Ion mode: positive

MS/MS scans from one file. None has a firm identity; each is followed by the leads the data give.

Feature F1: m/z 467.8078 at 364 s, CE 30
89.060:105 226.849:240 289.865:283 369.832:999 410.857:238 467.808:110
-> Reads as inorganic or metal-containing ion. Estimated probability 0.65.

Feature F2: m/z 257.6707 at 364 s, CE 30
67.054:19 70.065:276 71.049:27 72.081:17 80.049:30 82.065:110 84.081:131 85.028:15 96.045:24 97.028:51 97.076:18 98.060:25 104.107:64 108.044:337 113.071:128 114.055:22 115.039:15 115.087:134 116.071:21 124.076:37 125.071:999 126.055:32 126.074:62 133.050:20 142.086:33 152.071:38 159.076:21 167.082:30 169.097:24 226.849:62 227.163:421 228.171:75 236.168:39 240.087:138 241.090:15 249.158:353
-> Not annotated.

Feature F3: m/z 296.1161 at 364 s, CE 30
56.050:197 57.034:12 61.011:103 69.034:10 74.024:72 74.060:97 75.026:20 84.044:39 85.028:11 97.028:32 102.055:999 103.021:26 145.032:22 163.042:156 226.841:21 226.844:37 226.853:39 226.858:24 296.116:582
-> Formula candidates: C11H22NO6S+ 0.58; C14H19ClN3O2+ 0.08. If right, neutral C11H21NO6S, [M+H]+. Under C11H22NO6S+: fragment formulas: 163.042 C6H11O3S+, 102.055 C4H8NO2+, 74.060 C3H8NO+, 74.024 C2H4NO2+, 61.011 C2H5S+, 56.050 C3H6N+.

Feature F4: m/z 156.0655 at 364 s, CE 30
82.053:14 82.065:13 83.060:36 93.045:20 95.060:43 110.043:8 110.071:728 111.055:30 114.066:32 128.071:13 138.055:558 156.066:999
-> The ion is C7H10NO3+. This ion alone may not settle the call.

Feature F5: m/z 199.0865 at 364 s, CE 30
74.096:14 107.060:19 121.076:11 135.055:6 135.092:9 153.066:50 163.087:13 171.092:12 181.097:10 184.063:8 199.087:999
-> Likely formula C12H10N2O ([M+H]+, ion C12H11N2O+).

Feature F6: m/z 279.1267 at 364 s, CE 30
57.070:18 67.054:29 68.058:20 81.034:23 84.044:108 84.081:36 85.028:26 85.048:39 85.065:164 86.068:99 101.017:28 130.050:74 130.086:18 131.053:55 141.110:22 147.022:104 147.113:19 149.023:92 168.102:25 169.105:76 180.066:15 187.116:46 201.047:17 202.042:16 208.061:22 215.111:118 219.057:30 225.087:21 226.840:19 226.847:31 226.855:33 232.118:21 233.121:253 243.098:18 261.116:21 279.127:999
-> The ion is C11H20NO7+. What was isolated is the M+1 isotope of that ion.

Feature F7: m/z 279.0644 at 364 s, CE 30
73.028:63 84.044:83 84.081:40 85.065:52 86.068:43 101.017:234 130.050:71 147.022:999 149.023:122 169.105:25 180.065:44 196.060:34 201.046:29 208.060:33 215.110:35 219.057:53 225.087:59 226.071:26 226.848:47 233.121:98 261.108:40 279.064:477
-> Mass differences fit C5H8O4 to 147.022. Formula candidates: C9H15N2O6S+ 0.69. If right, neutral C9H14N2O6S, [M+H]+. Under C9H15N2O6S+: fragment formulas: 180.065 C9H10NO3+, 149.023 C8H5O3+, 147.022 C4H7N2O2S+, 130.050 C5H8NO3+, 101.017 C3H5N2S+, 85.065 C5H9O+, 84.081 C5H10N+, 84.044 C4H6NO+, 73.028 C3H5O2+.

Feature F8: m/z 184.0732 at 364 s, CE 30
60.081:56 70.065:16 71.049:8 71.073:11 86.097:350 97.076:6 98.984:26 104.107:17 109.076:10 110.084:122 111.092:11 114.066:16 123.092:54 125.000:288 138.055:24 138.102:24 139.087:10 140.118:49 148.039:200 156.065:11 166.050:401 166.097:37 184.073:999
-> The ion is C5H15NO4P+.

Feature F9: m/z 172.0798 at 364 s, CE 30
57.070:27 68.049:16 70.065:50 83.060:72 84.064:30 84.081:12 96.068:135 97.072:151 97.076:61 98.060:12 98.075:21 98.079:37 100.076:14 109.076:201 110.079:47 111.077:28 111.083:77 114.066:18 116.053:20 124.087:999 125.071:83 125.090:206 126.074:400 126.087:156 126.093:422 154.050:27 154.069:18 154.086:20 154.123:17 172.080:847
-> The ion is C7H11N2O3+. What was isolated is the M+1 isotope of that ion.

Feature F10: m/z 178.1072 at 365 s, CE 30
60.056:10 60.081:47[C3H10N+] 70.065:10[C4H8N+] 71.049:22[C4H7O+] 73.028:26[C3H5O2+] 73.053:8 86.060:23[C4H8NO+ (loss of C3H8O3)] 88.039:9[C3H6NO2+ (loss of C4H10O2)] 91.054:5 94.065:8[C6H8N+ (loss of CH8O4)] 101.023:7[C4H5O3+ (loss of C3H11NO)] 102.091:73[C5H12NO+ (loss of C2H4O3)] 114.055:21[C5H8NO2+ (loss of C2H8O2)] 119.034:53[C4H7O4+ (loss of C3H9N)] 124.087:23 130.098:34 132.066:49[C5H10NO3+ (loss of C2H6O)] 132.081:9 132.102:24[C6H14NO2+ (loss of CH2O2)] 136.086:11 136.931:20 142.073:7 143.081:24 150.091:10 154.942:39 160.060:6 160.076:8 172.952:144 176.070:8 178.107:999[C7H16NO4+ (precursor)]
-> Likely formula C7H15NO4 ([M+H]+, ion C7H16NO4+). Estimated probability 0.82.
Possible structures for C7H15NO4 [M+H]+ (probability): Anthopleurine, C[N+](C)(C)CC(O)C(O)C(=O)[O-] 0.40 | other 0.60

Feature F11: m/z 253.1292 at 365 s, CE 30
70.065:59[C4H8N+] 83.061:39 84.081:34 107.060:31 110.071:999[C5H8N3+] 116.071:80[C5H10NO2+] 138.066:38 156.077:134[C6H10N3O2+ (loss of C5H7NO)] 226.855:31 235.119:389[C11H15N4O2+ (loss of H2O)] 253.131:259[C11H17N4O3+ (precursor)]
-> Tentatively Histidylproline, NC(Cc1c[nH]cn1)C(=O)N1CCCC1C(=O)O or a related isomer (C11H16N4O3, [M+H]+). Class: Carboxylic acids and derivatives. Estimated probability 0.54.
Possible structures for C11H16N4O3 [M+H]+ (probability): Histidylproline, NC(Cc1c[nH]cn1)C(=O)N1CCCC1C(=O)O 0.54 | Pro-His, O=C(O)C(Cc1cnc[nH]1)NC(=O)C1CCCN1 0.03 | other 0.43

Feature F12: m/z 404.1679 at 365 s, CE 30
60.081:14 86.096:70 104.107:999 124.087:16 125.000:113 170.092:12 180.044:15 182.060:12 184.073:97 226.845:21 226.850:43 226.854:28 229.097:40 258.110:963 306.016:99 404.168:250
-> Mass differences fit C6H10O4 to 258.110. Formula candidates: C19H27NNaO7+ 0.59. If right, neutral C19H27NO7, [M+Na]+. Under C19H27NNaO7+: fragments: 258.110 C13H17NNaO3+, 184.073 C10H11NNaO+, 104.107 C5H14NO+, 86.096 C5H12N+.

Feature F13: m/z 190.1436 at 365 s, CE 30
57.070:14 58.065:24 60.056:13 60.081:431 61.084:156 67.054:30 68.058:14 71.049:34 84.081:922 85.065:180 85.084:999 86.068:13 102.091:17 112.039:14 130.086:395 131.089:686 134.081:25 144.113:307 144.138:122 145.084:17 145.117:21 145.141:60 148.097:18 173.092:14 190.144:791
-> Tentative composition C9H20NO3+.

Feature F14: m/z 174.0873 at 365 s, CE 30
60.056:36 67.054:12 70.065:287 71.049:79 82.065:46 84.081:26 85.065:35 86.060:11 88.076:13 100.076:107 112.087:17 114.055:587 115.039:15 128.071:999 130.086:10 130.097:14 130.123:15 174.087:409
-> Likely formula C6H11N3O3 ([M+H]+, ion C6H12N3O3+).

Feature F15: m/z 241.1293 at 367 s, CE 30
70.029:51[C3H4NO+] 70.065:33 83.060:22 84.081:22 95.060:42[C5H7N2+] 109.076:210[C6H9N2+] 110.071:478[C5H8N3+] 122.071:48[C6H8N3+] 124.087:946[C6H10N3+] 126.022:79 126.102:56[C6H12N3+] 136.087:135[C7H10N3+] 152.070:32 152.082:27 153.066:23 156.077:381[C6H10N3O2+ (loss of C4H7NO)] 160.087:30 166.097:57[C8H12N3O+ (loss of C2H5NO2)] 170.092:492[C7H12N3O2+ (loss of C3H5NO)] 178.097:167[C9H12N3O+ (loss of CH5NO2)] 193.032:32 194.092:78[C9H12N3O2+ (loss of CH5NO)] 195.043:54 195.124:130[C9H15N4O+ (loss of CH2O2)] 197.139:26 206.092:35 211.042:28 212.103:30 223.119:57[C10H15N4O2+ (loss of H2O)] 224.103:529[C10H14N3O3+ (loss of NH3)] 226.065:142 226.843:32 226.846:24 226.849:25 226.855:30 241.130:999[C10H17N4O3+ (precursor)]
-> Tentatively Homocarnosine, NCCCC(=O)NC(Cc1cnc[nH]1)C(=O)O or a related isomer (C10H16N4O3, [M+H]+). Class: Peptidomimetics. Estimated probability 0.50.

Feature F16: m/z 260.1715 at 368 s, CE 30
70.065:47[C4H8N+] 71.069:13 84.081:79[C5H10N+] 86.060:12 86.071:17 88.039:21 98.984:15 100.076:29 114.066:999[C4H8N3O+] 116.071:23 127.050:14 128.032:20 128.053:14 128.071:19 130.086:27 139.123:13 144.077:13 144.102:34 145.080:12 147.113:65[C6H15N2O2+] 171.149:14 175.119:33 202.118:22 214.107:27 224.150:10 226.846:20 226.849:16 232.080:14 232.118:12 242.102:40 242.161:14 260.172:245[C10H22N5O3+ (precursor)]
-> Tentatively CN(CC(=O)NCCCCC(N)C(=O)O)C(=N)N or a related isomer (C10H21N5O3, [M+H]+). Class: Carboxylic acids and derivatives. Estimated probability 0.50.
Possible structures for C10H21N5O3 [M+H]+ (probability): CN(CC(=O)NCCCCC(N)C(=O)O)C(=N)N 0.42 | other 0.58
